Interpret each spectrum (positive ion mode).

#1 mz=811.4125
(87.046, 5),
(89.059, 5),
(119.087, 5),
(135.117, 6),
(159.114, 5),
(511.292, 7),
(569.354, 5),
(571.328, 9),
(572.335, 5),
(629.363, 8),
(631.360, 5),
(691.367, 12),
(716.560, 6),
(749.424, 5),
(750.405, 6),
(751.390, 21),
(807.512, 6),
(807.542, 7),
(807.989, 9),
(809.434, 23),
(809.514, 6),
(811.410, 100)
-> Best ion formula, uncertain: C39H64NaO16+. This scan alone may not settle the call. Retention time: 390 s.

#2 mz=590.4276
(80.055, 5),
(85.101, 4) <C6H13+>,
(87.043, 5) <C4H7O2+>,
(89.059, 25),
(90.062, 3),
(121.063, 12),
(133.085, 25),
(149.093, 4),
(149.131, 3) <C11H17+>,
(163.115, 4),
(165.089, 12),
(177.112, 14),
(179.120, 5),
(221.141, 7),
(247.206, 21) <C17H27O+>,
(248.210, 5),
(291.230, 19) <C19H31O2+>,
(447.256, 7) <C22H39O9+>,
(543.399, 4),
(573.400, 52) <C31H57O9+>,
(574.405, 17),
(590.428, 100) <precursor>
-> [M+NH4]+ of C31H56O9; a weak lead is CCCCCCCCCc1ccc(OCCOCCOCCOCCOCCOCCOCCOCCO)cc1 or something close to it. Retention time: 386 s.
Structure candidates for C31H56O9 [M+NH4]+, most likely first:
19% CCCCCCC(C)(C)c1ccc(OCCOCCOCCOCCOCCOCCOCCOCCO)cc1
18% CCCCCCCCCc1ccc(OCCOCCOCCOCCOCCOCCOCCOCCO)cc1
63% other

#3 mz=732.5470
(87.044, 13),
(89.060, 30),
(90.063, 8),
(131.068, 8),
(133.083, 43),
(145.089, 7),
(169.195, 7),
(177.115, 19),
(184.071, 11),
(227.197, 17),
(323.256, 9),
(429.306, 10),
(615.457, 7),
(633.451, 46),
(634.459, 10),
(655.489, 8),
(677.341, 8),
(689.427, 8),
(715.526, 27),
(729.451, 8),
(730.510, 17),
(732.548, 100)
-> Best ion formula, uncertain: C36H78NO13+. This scan alone may not settle the call. Retention time: 392 s.

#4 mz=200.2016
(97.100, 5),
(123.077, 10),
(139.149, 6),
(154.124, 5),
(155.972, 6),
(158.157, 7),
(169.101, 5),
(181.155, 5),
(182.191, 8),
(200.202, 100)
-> Composition C12H26NO+; not identified further. This scan alone may not settle the call. Retention time: 393 s.

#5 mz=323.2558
(83.086, 3),
(85.100, 2),
(95.086, 4) <C7H11+>,
(97.101, 2) <C7H13+>,
(109.100, 3) <C8H13+>,
(111.080, 2) <C7H11O+>,
(121.098, 3),
(125.096, 3) <C8H13O+>,
(135.115, 3),
(149.134, 5),
(167.144, 3) <C11H19O+>,
(177.161, 3),
(185.148, 2),
(195.175, 3) <C13H23O+>,
(199.169, 2) <C12H23O2+>,
(213.186, 3) <C13H25O2+>,
(247.244, 7),
(265.251, 10) <C18H33O+>,
(266.257, 2),
(283.263, 26) <C18H35O2+>,
(284.270, 3),
(323.256, 100) <precursor>
-> Best ion formula, uncertain: C18H36NaO3+. Retention time: 387 s.

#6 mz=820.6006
(87.042, 4),
(89.059, 16) <C4H9O2+>,
(117.087, 4),
(133.084, 21),
(177.114, 15) <C11H15NO+•>,
(213.225, 4),
(326.223, 4),
(381.272, 8),
(583.317, 5),
(643.337, 7),
(681.385, 4),
(721.510, 46) <C38H73O12+>,
(722.523, 10),
(723.518, 5),
(741.408, 6),
(763.429, 5),
(803.573, 10) <C40H83O15+>,
(812.549, 4),
(817.552, 8),
(818.454, 13),
(819.044, 4),
(820.600, 100) <precursor>
-> Best ion formula, uncertain: C40H86NO15+. This scan alone may not settle the call. Retention time: 391 s.

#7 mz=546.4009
(85.100, 6) <C6H13+>,
(89.059, 31),
(95.084, 5),
(121.063, 12),
(133.084, 26),
(165.090, 10) <C10H13O2+>,
(175.149, 5),
(177.114, 10),
(209.123, 7),
(231.203, 5),
(247.207, 18),
(291.233, 25) <C19H31O2+>,
(292.231, 5),
(335.259, 6),
(403.230, 14) <C20H35O8+>,
(411.278, 12),
(469.315, 8) <C26H45O7+>,
(471.296, 18),
(529.372, 89) <C29H53O8+>,
(530.377, 20),
(531.385, 6),
(546.401, 100) <precursor>
-> Ion C29H56NO8+, likely [M+NH4]+ of C29H52O8; structure open. This scan alone may not settle the call. Retention time: 386 s.
Structure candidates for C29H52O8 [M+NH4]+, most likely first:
37% CCCCCCCCCc1ccc(OCCOCCOCCOCCOCCOCCOCCO)cc1
7% CC(C)CCCCCCc1ccc(OCCOCCOCCOCCOCCOCCOCCO)cc1
4% CCCCCCCCCc1ccccc1OCCOCCOCCOCCOCCOCCOCCO
52% other

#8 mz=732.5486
(85.100, 4),
(87.045, 4) <C4H7O2+>,
(89.059, 26) <C4H9O2+>,
(133.086, 22) <C6H13O3+>,
(177.110, 4),
(227.199, 4) <C14H27O2+>,
(257.250, 4),
(309.193, 5) <C17H27NO4+•>,
(355.264, 6) <C24H35O2+>,
(415.287, 4),
(437.269, 4),
(476.302, 3),
(617.335, 4),
(633.454, 20) <C34H65O10+>,
(634.461, 13),
(697.463, 3),
(715.523, 20) <C36H75O13+>,
(716.508, 4),
(729.499, 5),
(730.497, 7),
(730.918, 4),
(732.546, 100) <precursor>
-> Ion C36H78NO13+, likely [M+NH4]+ of C36H74O13; structure open. Retention time: 393 s.
Structure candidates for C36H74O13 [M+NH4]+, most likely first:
38% CCCCCCCCCCCCOCCOCCOCCOCCOCCOCCOCCOCCOCCOCCOCCOCCO
62% other

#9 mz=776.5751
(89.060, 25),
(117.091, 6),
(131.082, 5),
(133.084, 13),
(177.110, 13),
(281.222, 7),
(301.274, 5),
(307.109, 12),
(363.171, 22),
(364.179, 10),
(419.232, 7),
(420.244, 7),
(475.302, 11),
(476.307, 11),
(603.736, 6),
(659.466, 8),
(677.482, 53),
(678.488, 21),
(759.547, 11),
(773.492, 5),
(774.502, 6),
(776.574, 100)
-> Best ion formula, uncertain: C38H82NO14+. This scan alone may not settle the call. Retention time: 391 s.

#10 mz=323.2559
(83.086, 2) <C6H11+>,
(85.100, 1) <C6H13+>,
(109.101, 1) <C8H13+>,
(111.082, 2),
(115.075, 2) <C6H11O2+>,
(121.100, 1) <C9H13+>,
(125.096, 2) <C8H13O+>,
(135.113, 2),
(139.112, 2) <C9H15O+>,
(149.131, 2),
(153.128, 2) <C10H17O+>,
(157.123, 1) <C9H17O2+>,
(167.142, 1),
(177.165, 1) <C13H21+>,
(181.162, 2),
(199.170, 2) <C12H23O2+>,
(247.244, 4),
(265.253, 8) <C18H33O+>,
(283.262, 17) <C18H35O2+>,
(284.266, 3),
(307.259, 1),
(323.256, 100) <precursor>
-> Best ion formula, uncertain: C18H36NaO3+. Retention time: 388 s.

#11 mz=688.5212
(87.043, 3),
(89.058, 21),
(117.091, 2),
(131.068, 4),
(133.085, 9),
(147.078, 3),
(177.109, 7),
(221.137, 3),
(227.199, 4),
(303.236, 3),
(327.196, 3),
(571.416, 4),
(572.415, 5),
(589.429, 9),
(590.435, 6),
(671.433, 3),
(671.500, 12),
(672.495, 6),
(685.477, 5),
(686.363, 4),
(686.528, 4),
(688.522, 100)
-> Best ion formula, uncertain: C34H74NO12+. Retention time: 393 s.

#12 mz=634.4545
(85.100, 5) <C6H13+>,
(89.058, 13),
(133.086, 19) <C6H13O3+>,
(147.082, 4),
(177.111, 12) <C8H17O4+>,
(221.135, 4),
(247.207, 18) <C17H27O+>,
(248.210, 5),
(291.235, 6),
(292.235, 5),
(315.268, 4) <C22H35O+>,
(317.248, 5) <C21H33O2+>,
(497.312, 5),
(557.334, 5),
(558.332, 4),
(577.336, 10),
(617.424, 17) <C33H61O10+>,
(618.432, 6),
(631.348, 4),
(631.433, 5),
(632.401, 5),
(634.452, 100) <precursor>
-> [M+NH4]+ of C33H60O10; best candidate, uncertain: Nonoxynol-9, CCCCCCCCCc1ccc(OCCOCCOCCOCCOCCOCCOCCOCCOCCO)cc1. Retention time: 385 s.
Structure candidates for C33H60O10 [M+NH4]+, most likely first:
66% Nonoxynol-9, CCCCCCCCCc1ccc(OCCOCCOCCOCCOCCOCCOCCOCCOCCO)cc1
5% CCC(C)CC(C)(CC)c1ccc(OCCOCCOCCOCCOCCOCCOCCOCCOCCO)cc1
5% CCC(C)CCC(CC)c1ccc(OCCOCCOCCOCCOCCOCCOCCOCCOCCO)cc1
3% CCCCCCC(C)(C)c1ccc(OCCOCCOCCOCCOCCOCCOCCOCCOCCO)cc1
21% other

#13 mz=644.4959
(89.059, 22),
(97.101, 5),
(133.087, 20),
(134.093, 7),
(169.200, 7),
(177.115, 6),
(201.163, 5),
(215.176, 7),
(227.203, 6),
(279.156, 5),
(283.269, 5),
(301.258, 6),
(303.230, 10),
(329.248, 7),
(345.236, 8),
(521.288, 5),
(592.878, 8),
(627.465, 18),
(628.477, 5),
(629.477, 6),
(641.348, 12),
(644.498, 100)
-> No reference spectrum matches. No formula scored well. Low-mass fragments fit 97.101 C7H13+, 89.059 C4H9O2+. Possible markers: 89.059 (polyethylene glycol unit). Retention time: 394 s.

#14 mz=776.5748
(89.058, 15),
(129.067, 9),
(133.088, 31),
(177.111, 16) <C8H17O4+>,
(178.112, 10),
(188.103, 9),
(199.110, 6),
(213.222, 6) <C14H29O+>,
(227.200, 7) <C14H27O2+>,
(257.249, 6),
(339.267, 6) <C24H35O+>,
(366.849, 8),
(474.315, 7),
(475.298, 15),
(659.457, 7) <C32H67O13+>,
(677.484, 60) <C36H69O11+>,
(678.490, 41),
(706.567, 17),
(732.944, 6),
(773.533, 10),
(774.570, 8),
(776.574, 100) <precursor>
-> Best ion formula, uncertain: C38H82NO14+. This scan alone may not settle the call. Retention time: 393 s.

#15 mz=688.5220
(85.100, 7) <C6H13+>,
(89.059, 29) <C4H9O2+>,
(99.116, 6) <C7H15+>,
(111.116, 5) <C8H15+>,
(133.085, 27) <C6H13O3+>,
(177.114, 13) <C11H15NO+•>,
(221.140, 6) <C13H19NO2+•>,
(227.196, 7),
(254.146, 6),
(255.232, 7) <C16H31O2+>,
(257.195, 5),
(301.274, 8) <C18H37O3+>,
(355.198, 9) <C18H29NO6+•>,
(571.424, 7),
(572.422, 6),
(589.423, 14),
(590.429, 6),
(614.379, 5),
(671.489, 12) <C34H71O12+>,
(672.492, 7),
(685.457, 10),
(688.520, 100) <precursor>
-> Best ion formula, uncertain: C34H74NO12+. Retention time: 393 s.

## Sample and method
Source: Homo sapiens
MS platform: maXis
Study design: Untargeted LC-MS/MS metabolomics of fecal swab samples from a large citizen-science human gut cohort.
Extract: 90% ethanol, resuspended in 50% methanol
Clinical group: unhealthy (not otherwise specified)
Material: feces
Dataset: AmericanGut3K dataset
Tags: Fecal
